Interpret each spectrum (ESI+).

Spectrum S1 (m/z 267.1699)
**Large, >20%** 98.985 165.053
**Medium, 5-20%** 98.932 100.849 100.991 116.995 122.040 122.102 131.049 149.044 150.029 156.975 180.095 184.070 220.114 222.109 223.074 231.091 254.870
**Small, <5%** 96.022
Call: The ion is C12H28O4P+. This scan alone may not settle the call. Much of the strong signal is not assigned to this ion. Elutes at 5.8 min.

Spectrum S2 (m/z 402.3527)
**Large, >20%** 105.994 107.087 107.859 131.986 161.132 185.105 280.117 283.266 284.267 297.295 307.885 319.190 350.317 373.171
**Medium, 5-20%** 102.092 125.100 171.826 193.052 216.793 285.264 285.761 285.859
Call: Ion formula probably C23H48NO4+. This scan alone may not settle the call. Much of the strong signal is not assigned to this ion. Elutes at 5.8 min.

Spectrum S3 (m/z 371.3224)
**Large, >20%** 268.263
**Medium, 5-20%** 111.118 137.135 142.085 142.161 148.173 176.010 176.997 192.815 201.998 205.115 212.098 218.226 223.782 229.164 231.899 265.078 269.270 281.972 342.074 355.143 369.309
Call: No formula scored well. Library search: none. Elutes at 5.3 min.

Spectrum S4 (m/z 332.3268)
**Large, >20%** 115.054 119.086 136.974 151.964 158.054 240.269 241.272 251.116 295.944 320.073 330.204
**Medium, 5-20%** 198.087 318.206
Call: The ion is C23H42N+. This scan alone may not settle the call. Much of the strong signal is not assigned to this ion. Elutes at 6.0 min.

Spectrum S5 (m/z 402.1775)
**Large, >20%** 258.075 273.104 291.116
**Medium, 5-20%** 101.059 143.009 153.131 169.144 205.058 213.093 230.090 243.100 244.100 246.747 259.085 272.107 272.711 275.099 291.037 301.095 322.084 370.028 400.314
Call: [M+H]+ of C24H23N3O3; a weak lead is COc1cccc(-c2nc(C(=O)NCC3CCCO3)cc3c2[nH]c2ccccc23)c1 or something close to it. Elutes at 5.6 min.
Structure candidates for C24H23N3O3 [M+H]+, most likely first: COc1ccccc1-c1[nH]c(C(=O)NCC2CCCO2)cc2c3ccccc3nc1-2 (0.18) | COc1cccc(-c2[nH]c(C(=O)NCC3CCCO3)cc3c4ccccc4nc2-3)c1 (0.12) | COc1ccc(-c2[nH]c(C(=O)NCC3CCCO3)cc3c4ccccc4nc2-3)cc1 (0.11) | COc1ccc(-c2nc(C(=O)NCC3CCCO3)cc3c2[nH]c2ccccc23)cc1 (0.10) | COc1cccc(-c2nc(C(=O)NCC3CCCO3)cc3c2[nH]c2ccccc23)c1 (0.05) | other (0.44)
Fragment ions: 301.095 C19H13N2O2+ | 273.104 C18H13N2O+ | 259.085 C17H11N2O+ | 243.100 C15H15O3+ | 213.093 C14H13O2+ | 101.059 C5H9O2+

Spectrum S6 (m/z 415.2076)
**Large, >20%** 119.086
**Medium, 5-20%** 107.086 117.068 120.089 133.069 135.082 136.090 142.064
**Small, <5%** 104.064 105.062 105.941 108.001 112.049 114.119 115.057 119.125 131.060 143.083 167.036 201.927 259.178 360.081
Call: Ion C22H32NaO6+, likely [M+Na]+ of C22H32O6; structure open. Elutes at 5.4 min.
Fragment ions: 135.082 C9H11O+ | 119.086 C9H11+ | 107.086 C8H11+

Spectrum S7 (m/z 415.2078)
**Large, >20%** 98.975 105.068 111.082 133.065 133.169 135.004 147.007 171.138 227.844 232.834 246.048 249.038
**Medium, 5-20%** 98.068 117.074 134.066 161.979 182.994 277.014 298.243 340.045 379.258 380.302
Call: Ion formula probably C24H31O6+. This scan alone may not settle the call. Much of the strong signal is not assigned to this ion. Elutes at 5.8 min.

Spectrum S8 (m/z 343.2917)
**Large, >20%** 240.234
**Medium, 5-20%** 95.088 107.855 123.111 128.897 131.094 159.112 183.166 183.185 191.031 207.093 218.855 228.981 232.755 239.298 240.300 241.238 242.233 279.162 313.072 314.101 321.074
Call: Ion formula probably C19H39N2O3+. Much of the strong signal is not assigned to this ion. Elutes at 4.9 min.

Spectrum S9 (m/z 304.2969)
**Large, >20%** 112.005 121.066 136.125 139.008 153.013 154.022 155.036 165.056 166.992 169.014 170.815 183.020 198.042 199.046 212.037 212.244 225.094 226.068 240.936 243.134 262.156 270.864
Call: Ion formula probably C21H38N+. This scan alone may not settle the call. Much of the strong signal is not assigned to this ion. Elutes at 5.6 min.

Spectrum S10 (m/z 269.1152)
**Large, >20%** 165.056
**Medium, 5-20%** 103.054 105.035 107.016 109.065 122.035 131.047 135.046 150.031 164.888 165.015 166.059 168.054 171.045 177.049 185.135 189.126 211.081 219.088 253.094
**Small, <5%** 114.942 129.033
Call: [M+H]+ of C17H16O3; a weak lead is 1-(2,4-dimethoxyphenyl)-3-phenylprop-2-en-1-one, COc1ccc(C(=O)C=Cc2ccccc2)c(OC)c1 or something close to it. Class: Linear 1,3-diarylpropanoids. Elutes at 5.7 min.
Structure candidates for C17H16O3 [M+H]+, most likely first: 2',6'-dimethoxychalcone, COc1cccc(OC)c1C(=O)C=Cc1ccccc1 (0.14) | 1-(2,4-dimethoxyphenyl)-3-phenylprop-2-en-1-one, COc1ccc(C(=O)C=Cc2ccccc2)c(OC)c1 (0.13) | 1-(2,5-dimethoxyphenyl)-3-phenylprop-2-en-1-one, COc1ccc(OC)c(C(=O)C=Cc2ccccc2)c1 (0.12) | COc1cc(C)cc(C(=O)C=Cc2ccccc2)c1O (0.06) | 1-(2,3-dimethoxyphenyl)-3-phenylprop-2-en-1-one, COc1cccc(C(=O)C=Cc2ccccc2)c1OC (0.05) | other (0.50)
Fragment ions: 185.135 C14H17+ | 171.045 C11H7O2+ | 165.056 C9H9O3+ | 135.046 C8H7O2+ | 129.033 C9H5O+ | 109.065 C7H9O+ | 105.035 C7H5O+ | 103.054 C8H7+

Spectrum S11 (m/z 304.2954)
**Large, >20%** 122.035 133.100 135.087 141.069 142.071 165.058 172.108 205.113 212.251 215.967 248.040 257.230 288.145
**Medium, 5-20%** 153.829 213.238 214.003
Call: Ion formula probably C21H38N+. This scan alone may not settle the call. Much of the strong signal is not assigned to this ion. Elutes at 6.0 min.

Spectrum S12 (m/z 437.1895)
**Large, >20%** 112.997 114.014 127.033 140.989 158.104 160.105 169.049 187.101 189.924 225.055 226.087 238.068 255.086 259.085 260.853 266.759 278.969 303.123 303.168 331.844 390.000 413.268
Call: Ion formula probably C24H30NaO6+. This scan alone may not settle the call. Elutes at 5.3 min.

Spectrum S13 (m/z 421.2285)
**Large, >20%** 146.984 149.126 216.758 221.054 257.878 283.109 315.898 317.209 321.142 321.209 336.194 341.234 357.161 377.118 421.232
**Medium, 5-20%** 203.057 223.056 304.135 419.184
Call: [M+Na]+ of C18H39O7P, probably Tri(butoxyethyl)phosphate, CCCCOCCOP(=O)(OCCOCCCC)OCCOCCCC. Elutes at 6.1 min.

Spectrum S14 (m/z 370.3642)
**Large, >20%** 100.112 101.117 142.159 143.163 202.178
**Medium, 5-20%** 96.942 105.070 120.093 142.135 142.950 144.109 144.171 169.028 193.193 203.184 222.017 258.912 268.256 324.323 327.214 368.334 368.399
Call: Ion formula probably C23H48NO2+. This scan alone may not settle the call. Elutes at 6.1 min.
Fragment ions: 142.159 C9H20N+ | 105.070 C8H9+ | 100.112 C6H14N+

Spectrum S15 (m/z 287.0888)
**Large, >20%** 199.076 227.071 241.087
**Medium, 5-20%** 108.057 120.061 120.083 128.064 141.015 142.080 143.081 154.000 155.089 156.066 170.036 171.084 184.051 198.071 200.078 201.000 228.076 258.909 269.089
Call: [M+H]+ of C16H14O5; best candidate, uncertain: Cc1coc2cc3oc(=O)c(CCC(=O)O)c(C)c3cc12. Class: Coumarins and derivatives. Elutes at 4.8 min.
Structure candidates for C16H14O5 [M+H]+, most likely first: Cc1coc2cc3oc(=O)c(CCC(=O)O)c(C)c3cc12 (0.68) | other (0.32)
Fragment ions: 241.087 C15H13O3+ | 227.071 C14H11O3+ | 199.076 C13H11O2+

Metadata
Acquired on: maXis
Preparation in this study: Compounds diluted from 10 mM DMSO stock to 10 µM in methanol; Kinetex C18 column, 7 min water-acetonitrile gradient with 0.1% formic acid; maXis qTOF, positive ESI, data-dependent MS/MS.
Material: natural product library compound MLS000863647
Run type: standard
Method: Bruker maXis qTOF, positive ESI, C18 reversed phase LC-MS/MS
Project: NIH Natural Products Library
